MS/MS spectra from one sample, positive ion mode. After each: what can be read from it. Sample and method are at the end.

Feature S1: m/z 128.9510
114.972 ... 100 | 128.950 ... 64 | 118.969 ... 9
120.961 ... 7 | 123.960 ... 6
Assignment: Best ion formula, uncertain: C2H3Cl2O2+. A better scan would help confirm this. Some main peaks are unassigned, so the spectrum may be mixed. RT = 631 s

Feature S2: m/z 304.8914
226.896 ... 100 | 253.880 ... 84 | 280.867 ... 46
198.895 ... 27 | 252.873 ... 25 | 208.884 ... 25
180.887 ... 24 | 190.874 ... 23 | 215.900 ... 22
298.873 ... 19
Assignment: Likely inorganic or metal-containing ion. Estimated probability 0.80. RT = 631 s

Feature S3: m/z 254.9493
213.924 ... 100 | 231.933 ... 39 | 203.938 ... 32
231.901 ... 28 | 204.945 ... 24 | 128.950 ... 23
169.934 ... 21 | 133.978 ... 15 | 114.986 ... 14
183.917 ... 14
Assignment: Best ion formula, uncertain: C7H6Cl3N2O2+. A better scan would help confirm this. RT = 632 s

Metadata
Acquired on: maXis
This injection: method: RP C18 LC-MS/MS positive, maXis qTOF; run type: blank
Title: AMG 500 antibiotics 09222016
